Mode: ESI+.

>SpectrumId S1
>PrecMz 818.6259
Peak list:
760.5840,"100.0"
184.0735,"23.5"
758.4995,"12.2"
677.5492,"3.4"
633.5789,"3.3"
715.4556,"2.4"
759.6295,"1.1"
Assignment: A weak lead: SM 43:7;O2, C48H85N2O6P, [M+H]+. The selected precursor is its M+1 isotope peak. Confidence 0.63. tR 7.3 min.

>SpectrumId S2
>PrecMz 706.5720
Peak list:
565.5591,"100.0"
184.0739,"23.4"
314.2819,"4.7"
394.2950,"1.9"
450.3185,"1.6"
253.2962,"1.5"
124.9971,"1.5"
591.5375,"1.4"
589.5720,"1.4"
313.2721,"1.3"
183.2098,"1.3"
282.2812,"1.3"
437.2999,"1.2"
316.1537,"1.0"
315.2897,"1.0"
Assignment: Ion formula probably C39H81NO7P+. This scan alone may not settle the call. Confidence 0.69. tR 7.8 min.
Fragment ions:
  m/z 565.5591 C37H73O3+
  m/z 184.0739 C5H15NO4P+

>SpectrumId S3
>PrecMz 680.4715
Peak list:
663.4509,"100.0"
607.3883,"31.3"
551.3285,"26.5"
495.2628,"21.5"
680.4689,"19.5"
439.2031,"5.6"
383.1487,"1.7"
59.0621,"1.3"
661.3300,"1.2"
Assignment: Likely Tris(2,4-di-tert-butylphenyl)phosphate, CC(C)(C)c1ccc(OP(=O)(Oc2ccc(C(C)(C)C)cc2C(C)(C)C)Oc2ccc(C(C)(C)C)cc2C(C)(C)C)c(C(C)(C)C)c1 or a close isomer (C42H63O4P, [M+NH4]+). Likely class: Organic phosphoric acids and derivatives. Confidence 0.78. tR 8.0 min.
Candidates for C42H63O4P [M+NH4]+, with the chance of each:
  Tris(2,4-di-tert-butylphenyl)phosphate, CC(C)(C)c1ccc(OP(=O)(Oc2ccc(C(C)(C)C)cc2C(C)(C)C)Oc2ccc(C(C)(C)C)cc2C(C)(C)C)c(C(C)(C)C)c1 (0.36)
  tris(3,5-ditert-butylphenyl) phosphate, CC(C)(C)c1cc(OP(=O)(Oc2cc(C(C)(C)C)cc(C(C)(C)C)c2)Oc2cc(C(C)(C)C)cc(C(C)(C)C)c2)cc(C(C)(C)C)c1 (0.04)
  none of these (0.60)
Fragment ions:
  m/z 663.4509 C42H64O4P+ (NH3 lost)
  m/z 607.3883 C38H56O4P+ (C4H11N lost)
  m/z 551.3285 C34H48O4P+
  m/z 495.2628 C30H40O4P+
  m/z 439.2031 C26H32O4P+

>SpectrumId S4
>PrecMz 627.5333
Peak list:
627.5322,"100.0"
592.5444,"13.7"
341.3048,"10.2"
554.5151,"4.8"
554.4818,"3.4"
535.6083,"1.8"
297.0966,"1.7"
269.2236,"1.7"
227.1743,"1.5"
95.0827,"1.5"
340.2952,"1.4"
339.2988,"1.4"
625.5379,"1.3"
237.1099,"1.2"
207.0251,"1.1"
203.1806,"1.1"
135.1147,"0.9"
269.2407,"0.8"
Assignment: Ion formula probably C41H71O4+. This scan alone may not settle the call. tR 8.1 min.

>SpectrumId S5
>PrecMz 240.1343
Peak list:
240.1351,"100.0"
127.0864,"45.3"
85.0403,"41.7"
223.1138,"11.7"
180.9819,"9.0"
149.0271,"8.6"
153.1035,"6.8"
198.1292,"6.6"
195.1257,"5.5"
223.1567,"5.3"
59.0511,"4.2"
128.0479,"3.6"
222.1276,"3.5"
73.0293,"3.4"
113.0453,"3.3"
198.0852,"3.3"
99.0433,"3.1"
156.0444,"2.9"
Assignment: By mass alone: 85.0403 C3H5N2O+, 73.0293 C3H5O2+. Ranked ion formulas (unconfirmed): C11H18N3O3+ 0.48. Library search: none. tR 8.4 min.

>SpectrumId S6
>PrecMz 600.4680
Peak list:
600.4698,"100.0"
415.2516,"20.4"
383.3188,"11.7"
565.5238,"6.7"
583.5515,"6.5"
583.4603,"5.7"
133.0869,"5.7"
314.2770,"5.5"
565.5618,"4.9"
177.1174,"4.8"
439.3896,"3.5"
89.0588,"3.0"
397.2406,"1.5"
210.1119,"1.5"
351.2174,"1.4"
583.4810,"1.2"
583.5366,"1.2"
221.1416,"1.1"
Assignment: Tentatively Polidocanol, CCCCCCCCCCCCOCCOCCOCCOCCOCCOCCOCCOCCOCCO or a related isomer (C30H62O10, [M+NH4]+). tR 8.4 min.

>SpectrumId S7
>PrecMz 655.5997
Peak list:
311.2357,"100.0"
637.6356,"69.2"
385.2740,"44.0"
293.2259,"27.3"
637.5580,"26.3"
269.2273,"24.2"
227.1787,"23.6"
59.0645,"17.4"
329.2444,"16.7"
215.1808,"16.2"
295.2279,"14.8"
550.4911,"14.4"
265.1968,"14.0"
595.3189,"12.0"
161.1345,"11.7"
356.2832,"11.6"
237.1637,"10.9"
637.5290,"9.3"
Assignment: No confident formula. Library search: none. tR 8.4 min.

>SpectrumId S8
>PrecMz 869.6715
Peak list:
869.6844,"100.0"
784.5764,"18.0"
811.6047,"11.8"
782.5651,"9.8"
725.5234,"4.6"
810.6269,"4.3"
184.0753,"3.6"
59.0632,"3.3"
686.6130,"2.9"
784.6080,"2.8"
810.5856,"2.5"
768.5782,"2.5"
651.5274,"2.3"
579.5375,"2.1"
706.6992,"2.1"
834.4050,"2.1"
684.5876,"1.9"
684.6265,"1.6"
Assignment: Ion formula probably C49H94N2O8P+. Confidence 0.56. tR 9.4 min.
Fragment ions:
  m/z 869.6844 C49H94N2O8P+ precursor
  m/z 811.6047 C46H86NO8P+•
  m/z 810.6269 C46H87N2O7P+•
  m/z 784.5764 C43H81N2O8P+•
  m/z 782.5651 C44H81NO8P+ (C5H13N lost)
  m/z 725.5234 C40H74N2O7P+
  m/z 684.6265 C45H82NO3+
  m/z 184.0753 C12H10NO+

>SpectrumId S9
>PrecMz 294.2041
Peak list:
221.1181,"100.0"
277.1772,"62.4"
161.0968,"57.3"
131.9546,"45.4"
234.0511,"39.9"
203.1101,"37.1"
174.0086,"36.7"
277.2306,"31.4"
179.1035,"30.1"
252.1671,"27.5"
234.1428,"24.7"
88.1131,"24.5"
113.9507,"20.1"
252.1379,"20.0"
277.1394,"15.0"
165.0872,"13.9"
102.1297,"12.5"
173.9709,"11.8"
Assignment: Neutral losses: NH3 to 277.1772. By mass alone: 88.1131 C5H14N+. No confident formula. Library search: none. tR 9.4 min.

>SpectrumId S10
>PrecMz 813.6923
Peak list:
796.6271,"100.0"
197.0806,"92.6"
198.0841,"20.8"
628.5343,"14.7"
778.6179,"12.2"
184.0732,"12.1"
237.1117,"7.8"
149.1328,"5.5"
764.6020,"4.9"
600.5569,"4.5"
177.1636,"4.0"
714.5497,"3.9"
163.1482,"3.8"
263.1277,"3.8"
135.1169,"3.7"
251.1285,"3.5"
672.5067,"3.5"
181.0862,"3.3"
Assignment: Ion formula probably C50H94NaO6+. This ion alone may not settle the call. tR 9.5 min.

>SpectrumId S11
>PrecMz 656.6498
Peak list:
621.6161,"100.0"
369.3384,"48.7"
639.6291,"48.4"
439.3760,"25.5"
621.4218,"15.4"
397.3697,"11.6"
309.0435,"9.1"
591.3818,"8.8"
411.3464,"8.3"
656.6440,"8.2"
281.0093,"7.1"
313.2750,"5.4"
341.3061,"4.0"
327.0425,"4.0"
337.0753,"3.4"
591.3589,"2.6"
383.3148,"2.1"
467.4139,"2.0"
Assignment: Ion formula probably C41H86NO4+. tR 9.6 min.
Fragment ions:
  m/z 639.6291 C41H83O4+ (NH3 lost)
  m/z 621.6161 C41H81O3+ (H2O + NH3 lost)
  m/z 313.2750 C19H37O3+

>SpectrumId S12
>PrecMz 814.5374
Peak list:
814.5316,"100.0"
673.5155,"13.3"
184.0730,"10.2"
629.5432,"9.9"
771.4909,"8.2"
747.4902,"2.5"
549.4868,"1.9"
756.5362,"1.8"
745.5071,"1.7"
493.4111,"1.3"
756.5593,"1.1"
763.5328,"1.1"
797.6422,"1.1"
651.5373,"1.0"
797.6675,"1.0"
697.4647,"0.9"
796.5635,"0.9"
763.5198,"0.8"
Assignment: Ion formula probably C45H78NNaO8P+. Confidence 0.82. tR 9.6 min.
Fragment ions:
  m/z 814.5316 C45H78NNaO8P+ precursor
  m/z 771.4909 C43H73NaO8P+ (C2H5N lost)
  m/z 763.5328 C44H76O8P+ (CH2NNa lost)
  m/z 747.4902 C41H73NaO8P+ (C4H5N lost)
  m/z 651.5373 C43H71O4+

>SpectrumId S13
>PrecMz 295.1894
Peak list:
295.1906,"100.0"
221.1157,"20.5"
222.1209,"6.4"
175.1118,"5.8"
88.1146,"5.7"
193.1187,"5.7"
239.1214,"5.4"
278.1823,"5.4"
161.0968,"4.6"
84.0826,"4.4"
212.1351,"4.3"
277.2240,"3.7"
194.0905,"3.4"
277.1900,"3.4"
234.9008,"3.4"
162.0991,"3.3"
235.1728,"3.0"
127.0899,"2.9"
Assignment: No confident formula. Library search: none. tR 9.7 min.

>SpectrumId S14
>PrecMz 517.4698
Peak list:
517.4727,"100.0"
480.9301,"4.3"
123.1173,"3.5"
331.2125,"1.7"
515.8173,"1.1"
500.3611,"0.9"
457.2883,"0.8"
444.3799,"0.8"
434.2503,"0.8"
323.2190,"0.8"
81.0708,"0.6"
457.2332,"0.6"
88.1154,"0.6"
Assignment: By mass alone: 123.1173 C9H15+, 81.0708 C6H9+. No confident formula. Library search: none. tR 9.8 min.

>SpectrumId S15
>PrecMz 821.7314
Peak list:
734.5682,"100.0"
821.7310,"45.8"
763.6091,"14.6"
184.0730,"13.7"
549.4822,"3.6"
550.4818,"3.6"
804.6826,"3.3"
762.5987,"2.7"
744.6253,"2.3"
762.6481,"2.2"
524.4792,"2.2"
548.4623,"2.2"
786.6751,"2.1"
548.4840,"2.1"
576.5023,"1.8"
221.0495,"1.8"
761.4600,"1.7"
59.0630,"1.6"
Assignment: Composition C50H97N2O6+; not identified further. This ion alone may not settle the call. Much of the strong signal is not assigned to this ion. tR 9.9 min.

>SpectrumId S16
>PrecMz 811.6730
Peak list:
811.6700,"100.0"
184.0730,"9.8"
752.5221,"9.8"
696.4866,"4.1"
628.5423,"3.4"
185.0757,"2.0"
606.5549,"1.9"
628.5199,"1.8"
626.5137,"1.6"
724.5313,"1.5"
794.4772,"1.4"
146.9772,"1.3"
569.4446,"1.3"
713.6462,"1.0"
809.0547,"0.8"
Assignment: C47H92N2O6P+; most likely C47H91N2O6P as [M+H]+. No structure assigned. tR 10.0 min.

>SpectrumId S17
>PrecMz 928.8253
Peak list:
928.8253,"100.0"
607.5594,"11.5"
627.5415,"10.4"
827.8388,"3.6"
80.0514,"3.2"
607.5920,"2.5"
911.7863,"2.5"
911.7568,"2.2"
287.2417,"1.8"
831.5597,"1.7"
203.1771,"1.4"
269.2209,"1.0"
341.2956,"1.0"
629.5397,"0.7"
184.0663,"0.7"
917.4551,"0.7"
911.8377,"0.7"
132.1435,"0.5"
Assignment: Ion formula probably C59H110NO6+. This scan alone may not settle the call. tR 10.9 min.

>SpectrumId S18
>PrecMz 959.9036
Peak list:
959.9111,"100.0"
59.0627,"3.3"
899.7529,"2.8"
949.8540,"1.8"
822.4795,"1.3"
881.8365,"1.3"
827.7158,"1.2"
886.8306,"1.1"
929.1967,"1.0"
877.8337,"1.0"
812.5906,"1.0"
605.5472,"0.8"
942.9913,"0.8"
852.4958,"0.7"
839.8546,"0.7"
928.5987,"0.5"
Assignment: Ion formula probably C61H119N2O5+. This ion alone may not settle the call. tR 11.4 min.

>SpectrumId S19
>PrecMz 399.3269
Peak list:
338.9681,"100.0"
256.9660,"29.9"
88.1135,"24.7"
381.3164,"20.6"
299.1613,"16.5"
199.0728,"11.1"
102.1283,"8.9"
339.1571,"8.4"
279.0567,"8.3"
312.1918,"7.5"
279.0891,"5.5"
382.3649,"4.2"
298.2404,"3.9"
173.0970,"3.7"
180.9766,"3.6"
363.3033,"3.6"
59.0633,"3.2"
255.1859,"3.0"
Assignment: Neutral losses: H2O to 381.3164. By mass alone: 102.1283 C6H16N+. No confident formula. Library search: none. tR 15.3 min.

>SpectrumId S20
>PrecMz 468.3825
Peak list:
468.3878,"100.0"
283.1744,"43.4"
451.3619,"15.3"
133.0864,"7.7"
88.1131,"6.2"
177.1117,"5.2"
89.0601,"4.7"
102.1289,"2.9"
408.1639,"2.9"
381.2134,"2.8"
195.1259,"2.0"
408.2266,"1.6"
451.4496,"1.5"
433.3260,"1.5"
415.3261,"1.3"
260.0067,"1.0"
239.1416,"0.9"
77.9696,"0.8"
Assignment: By mass alone: 133.0864 C6H13O3+, 102.1289 C6H16N+, 89.0601 C4H9O2+, 88.1131 C5H14N+. No confident formula. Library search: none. tR 16.4 min.

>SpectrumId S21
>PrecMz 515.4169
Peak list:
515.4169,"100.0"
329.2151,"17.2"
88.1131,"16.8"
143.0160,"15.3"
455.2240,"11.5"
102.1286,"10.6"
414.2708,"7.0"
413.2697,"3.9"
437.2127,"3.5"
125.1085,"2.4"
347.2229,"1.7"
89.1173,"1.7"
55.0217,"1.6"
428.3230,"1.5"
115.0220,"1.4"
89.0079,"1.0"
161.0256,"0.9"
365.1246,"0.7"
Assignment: By mass alone: 125.1085 C7H13N2+, 102.1286 C6H16N+, 88.1131 C5H14N+. No confident formula. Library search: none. tR 17.3 min.

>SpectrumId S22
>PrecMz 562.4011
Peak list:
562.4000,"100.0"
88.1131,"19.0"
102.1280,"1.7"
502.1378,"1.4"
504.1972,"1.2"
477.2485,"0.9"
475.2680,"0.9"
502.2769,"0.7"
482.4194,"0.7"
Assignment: By mass alone: 102.1280 C6H16N+, 88.1131 C5H14N+. Ranked ion formulas (unconfirmed): C40H52NO+ 0.17. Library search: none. tR 17.6 min.

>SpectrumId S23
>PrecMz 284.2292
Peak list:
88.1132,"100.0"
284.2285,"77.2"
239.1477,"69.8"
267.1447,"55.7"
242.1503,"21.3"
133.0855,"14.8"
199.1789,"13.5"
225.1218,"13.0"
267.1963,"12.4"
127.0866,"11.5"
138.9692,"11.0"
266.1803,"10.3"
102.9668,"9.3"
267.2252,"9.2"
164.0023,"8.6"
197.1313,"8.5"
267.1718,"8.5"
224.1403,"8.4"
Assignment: No confident formula. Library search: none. tR 19.6 min.

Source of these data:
Species: Mus musculus
Enos background: +/+
Material: retina
Genotype: db/db
Health: diabetic
Dataset: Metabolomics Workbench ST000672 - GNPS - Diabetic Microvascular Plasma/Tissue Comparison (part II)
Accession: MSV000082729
